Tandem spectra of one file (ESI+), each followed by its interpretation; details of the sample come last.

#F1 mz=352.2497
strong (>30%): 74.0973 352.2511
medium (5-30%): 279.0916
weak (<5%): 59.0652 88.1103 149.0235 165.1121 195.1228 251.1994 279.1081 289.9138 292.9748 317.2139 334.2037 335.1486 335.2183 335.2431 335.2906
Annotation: By mass alone: 74.0973 C4H12N+. Ranked ion formulas (unconfirmed): C20H34NO4+ (48% of fragment height). Retention time: 91 s.

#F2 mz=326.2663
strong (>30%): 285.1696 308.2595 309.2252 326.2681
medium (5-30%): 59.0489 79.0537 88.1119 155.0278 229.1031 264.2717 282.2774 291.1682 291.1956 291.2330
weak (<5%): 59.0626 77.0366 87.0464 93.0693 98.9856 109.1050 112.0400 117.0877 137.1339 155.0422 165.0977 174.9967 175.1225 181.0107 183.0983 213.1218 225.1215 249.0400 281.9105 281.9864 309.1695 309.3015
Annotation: By mass alone: 112.0400 C5H6NO2+, 88.1119 C5H14N+, 59.0489 C3H7O+. Retention time: 135 s.

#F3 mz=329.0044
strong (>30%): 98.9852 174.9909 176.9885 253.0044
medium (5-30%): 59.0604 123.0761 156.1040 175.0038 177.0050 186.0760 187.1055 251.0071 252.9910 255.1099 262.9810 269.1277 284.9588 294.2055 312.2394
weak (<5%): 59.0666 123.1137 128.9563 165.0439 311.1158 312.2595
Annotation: By mass alone: 59.0604 C2H7N2+. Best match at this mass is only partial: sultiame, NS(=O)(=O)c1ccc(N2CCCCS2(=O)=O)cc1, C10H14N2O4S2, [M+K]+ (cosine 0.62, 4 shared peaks). Retention time: 167 s.

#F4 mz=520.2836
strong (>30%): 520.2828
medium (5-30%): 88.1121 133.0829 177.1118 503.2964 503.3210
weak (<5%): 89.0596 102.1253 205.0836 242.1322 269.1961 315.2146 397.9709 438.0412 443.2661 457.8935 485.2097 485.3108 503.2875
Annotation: By mass alone: 89.0596 C4H9O2+, 88.1121 C5H14N+. Retention time: 61 s.

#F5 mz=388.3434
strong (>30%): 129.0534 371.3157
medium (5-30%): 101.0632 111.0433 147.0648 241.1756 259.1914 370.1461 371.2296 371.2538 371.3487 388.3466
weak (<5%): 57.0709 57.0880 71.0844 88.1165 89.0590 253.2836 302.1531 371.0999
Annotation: [M+NH4]+ of C22H42O4, probably Di(2-ethylhexyl) adipate, CCCCC(CC)COC(=O)CCCCC(=O)OCC(CC)CCCC. Likely class: Fatty Acyls. (p = 0.83). Retention time: 175 s.
Ranked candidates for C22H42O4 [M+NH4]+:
  Di(2-ethylhexyl) adipate, CCCCC(CC)COC(=O)CCCCC(=O)OCC(CC)CCCC (0.83)
  Dioctyl adipate, CCCCCCCCOC(=O)CCCCC(=O)OCCCCCCCC (0.07)
  not listed (0.10)
Peaks:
  m/z 388.3466 C22H46NO4+ (precursor)
  m/z 371.3157 C22H43O4+ (NH3 lost)
  m/z 259.1914 C14H27O4+
  m/z 147.0648 C6H11O4+
  m/z 129.0534 C6H9O3+
  m/z 111.0433 C6H7O2+

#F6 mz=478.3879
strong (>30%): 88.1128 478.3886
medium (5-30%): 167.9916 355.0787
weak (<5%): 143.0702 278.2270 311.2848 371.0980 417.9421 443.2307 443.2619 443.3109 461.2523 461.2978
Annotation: By mass alone: 88.1128 C5H14N+. Ranked ion formulas (unconfirmed): C29H52NO4+ (38% of fragment height). Retention time: 89 s.

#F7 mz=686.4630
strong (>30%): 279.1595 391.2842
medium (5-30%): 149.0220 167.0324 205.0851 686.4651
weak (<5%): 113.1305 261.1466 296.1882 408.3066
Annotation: Best ion formula, uncertain: C40H64NO8+. Another ion of the same compound would help confirm this. (p = 0.65). Retention time: 146 s.
Peaks:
  m/z 686.4651 C40H64NO8+ (precursor)
  m/z 391.2842 C24H39O4+
  m/z 279.1595 C16H23O4+
  m/z 205.0851 C12H13O3+
  m/z 167.0324 C8H7O4+
  m/z 149.0220 C8H5O3+

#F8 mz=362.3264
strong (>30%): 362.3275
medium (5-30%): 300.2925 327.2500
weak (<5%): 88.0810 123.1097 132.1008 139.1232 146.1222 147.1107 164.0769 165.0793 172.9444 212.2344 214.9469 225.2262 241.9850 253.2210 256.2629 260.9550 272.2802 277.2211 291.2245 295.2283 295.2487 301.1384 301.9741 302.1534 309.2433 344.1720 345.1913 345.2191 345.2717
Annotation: Best ion formula, uncertain: C20H44NO4+. Retention time: 63 s.

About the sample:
Organism or sample type: Homo sapiens
Study design: Plasma from bariatric weight loss clinic patients with different glycemic status (normoglycemic, pre-diabetic, diabetic) and with or without neuropathy was profiled by untargeted metabolomics. The design allows comparing glycemic groups and neuropathy status.
Material: lipid standards
Run type: standard
Method: reversed-phase LC-MS positive mode QTOF
Dataset: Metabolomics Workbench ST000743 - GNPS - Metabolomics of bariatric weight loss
Tags: Metabolomics Workbench, ST000743, MS analysis
